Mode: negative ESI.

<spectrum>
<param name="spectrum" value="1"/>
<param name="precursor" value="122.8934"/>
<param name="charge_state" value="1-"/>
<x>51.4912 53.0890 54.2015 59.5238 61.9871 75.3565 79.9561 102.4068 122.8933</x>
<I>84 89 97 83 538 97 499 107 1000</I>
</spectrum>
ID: Reads as inorganic or metal-containing ion. This scan alone may not settle the call. (p = 0.78). Observed at 69 s. Collision energy 30.

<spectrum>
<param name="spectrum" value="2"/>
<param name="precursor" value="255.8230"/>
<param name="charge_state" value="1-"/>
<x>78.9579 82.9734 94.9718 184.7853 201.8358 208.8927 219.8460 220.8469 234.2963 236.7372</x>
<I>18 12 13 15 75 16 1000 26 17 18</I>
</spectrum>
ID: Reads as inorganic or metal-containing ion. (p = 0.80). Observed at 69 s. Collision energy 30.

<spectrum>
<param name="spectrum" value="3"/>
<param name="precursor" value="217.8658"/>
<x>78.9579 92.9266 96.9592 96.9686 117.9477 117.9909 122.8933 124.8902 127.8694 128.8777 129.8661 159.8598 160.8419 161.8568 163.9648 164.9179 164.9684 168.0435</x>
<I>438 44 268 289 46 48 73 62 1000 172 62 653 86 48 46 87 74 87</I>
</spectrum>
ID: Reads as inorganic or metal-containing ion. (p = 0.80). Observed at 71 s. Collision energy 30.

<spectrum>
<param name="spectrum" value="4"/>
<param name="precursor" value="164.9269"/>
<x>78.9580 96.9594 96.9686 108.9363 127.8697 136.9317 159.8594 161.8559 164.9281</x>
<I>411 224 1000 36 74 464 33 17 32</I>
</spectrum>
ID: Reads as inorganic or metal-containing ion. (p = 0.80) The spectrum may be mixed. Observed at 69 s. Collision energy 30.

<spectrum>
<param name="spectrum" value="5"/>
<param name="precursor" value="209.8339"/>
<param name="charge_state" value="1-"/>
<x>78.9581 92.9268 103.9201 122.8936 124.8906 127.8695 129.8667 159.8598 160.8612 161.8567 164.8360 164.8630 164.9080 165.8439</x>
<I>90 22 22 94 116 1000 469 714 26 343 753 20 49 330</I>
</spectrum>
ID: Reads as inorganic or metal-containing ion. (p = 0.80). Observed at 71 s. Collision energy 30.

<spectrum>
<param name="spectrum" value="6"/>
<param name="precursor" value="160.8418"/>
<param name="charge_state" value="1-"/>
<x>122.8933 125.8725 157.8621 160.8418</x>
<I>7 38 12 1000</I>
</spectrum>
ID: Reads as inorganic or metal-containing ion. (p = 0.80). Observed at 68 s. Collision energy 30.

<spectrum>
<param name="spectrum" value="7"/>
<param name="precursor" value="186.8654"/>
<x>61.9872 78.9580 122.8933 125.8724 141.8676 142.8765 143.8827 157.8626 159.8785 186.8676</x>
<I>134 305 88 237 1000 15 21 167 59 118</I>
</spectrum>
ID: Reads as inorganic or metal-containing ion. (p = 0.80). Observed at 72 s. Collision energy 30.

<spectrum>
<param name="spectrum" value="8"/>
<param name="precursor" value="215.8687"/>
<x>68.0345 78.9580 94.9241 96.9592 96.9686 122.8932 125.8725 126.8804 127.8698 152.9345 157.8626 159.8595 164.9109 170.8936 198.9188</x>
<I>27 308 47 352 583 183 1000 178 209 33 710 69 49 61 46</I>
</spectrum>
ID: Reads as inorganic or metal-containing ion. (p = 0.80). Observed at 69 s. Collision energy 30.

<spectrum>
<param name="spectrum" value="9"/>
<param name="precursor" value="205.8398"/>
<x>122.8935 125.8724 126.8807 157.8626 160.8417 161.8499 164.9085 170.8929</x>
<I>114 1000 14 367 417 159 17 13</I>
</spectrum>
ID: Reads as inorganic or metal-containing ion. (p = 0.80). Observed at 67 s. Collision energy 30.

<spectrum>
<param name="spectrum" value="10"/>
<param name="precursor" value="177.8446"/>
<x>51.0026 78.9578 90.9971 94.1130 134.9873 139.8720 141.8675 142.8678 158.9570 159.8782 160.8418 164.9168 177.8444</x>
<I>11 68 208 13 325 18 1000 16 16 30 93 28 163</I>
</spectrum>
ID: Reads as inorganic or metal-containing ion. (p = 0.80). Observed at 73 s. Collision energy 30.

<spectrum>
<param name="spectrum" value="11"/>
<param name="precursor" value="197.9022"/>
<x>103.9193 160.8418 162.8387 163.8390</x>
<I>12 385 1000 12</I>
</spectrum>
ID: Reads as inorganic or metal-containing ion. (p = 0.80) The spectrum may be mixed. Observed at 70 s. Collision energy 30.

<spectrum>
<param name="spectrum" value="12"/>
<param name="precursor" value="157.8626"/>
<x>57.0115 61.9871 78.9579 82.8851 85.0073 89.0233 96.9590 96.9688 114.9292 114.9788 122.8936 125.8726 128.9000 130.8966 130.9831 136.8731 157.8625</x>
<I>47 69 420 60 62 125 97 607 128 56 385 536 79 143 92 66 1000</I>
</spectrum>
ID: Reads as inorganic or metal-containing ion. (p = 0.80). Observed at 68 s. Collision energy 30.

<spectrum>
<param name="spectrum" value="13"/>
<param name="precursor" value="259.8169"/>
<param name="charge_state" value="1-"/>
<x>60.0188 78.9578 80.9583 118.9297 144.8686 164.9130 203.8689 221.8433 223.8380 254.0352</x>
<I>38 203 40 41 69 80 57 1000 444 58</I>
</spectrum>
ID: Reads as inorganic or metal-containing ion. (p = 0.80). Observed at 67 s. Collision energy 30.

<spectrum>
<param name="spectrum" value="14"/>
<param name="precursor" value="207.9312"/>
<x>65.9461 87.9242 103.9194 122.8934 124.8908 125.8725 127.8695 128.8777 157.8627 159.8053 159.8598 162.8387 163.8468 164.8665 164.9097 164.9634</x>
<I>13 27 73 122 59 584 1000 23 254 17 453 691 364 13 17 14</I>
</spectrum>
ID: Reads as inorganic or metal-containing ion. This scan alone may not settle the call. (p = 0.78) The spectrum may be mixed. Observed at 70 s. Collision energy 30.

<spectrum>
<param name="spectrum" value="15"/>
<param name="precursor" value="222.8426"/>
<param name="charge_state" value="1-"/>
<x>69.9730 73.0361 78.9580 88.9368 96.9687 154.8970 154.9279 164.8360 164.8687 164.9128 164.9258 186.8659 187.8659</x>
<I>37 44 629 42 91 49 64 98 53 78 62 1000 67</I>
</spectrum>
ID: Reads as inorganic or metal-containing ion. (p = 0.80). Observed at 63 s. Collision energy 30.

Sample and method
Species: Homo sapiens
Mass spectrometer: Thermo Q Exactive Orbitrap
Preparation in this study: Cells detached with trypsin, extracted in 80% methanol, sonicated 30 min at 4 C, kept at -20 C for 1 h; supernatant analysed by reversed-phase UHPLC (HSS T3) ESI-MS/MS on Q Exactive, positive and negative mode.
Sample metadata: material: cultured cells; time: 24 h; strain: T24 bladder cancer cell line; method: negative mode, reversed phase; treatment: normoxia (control)
Project: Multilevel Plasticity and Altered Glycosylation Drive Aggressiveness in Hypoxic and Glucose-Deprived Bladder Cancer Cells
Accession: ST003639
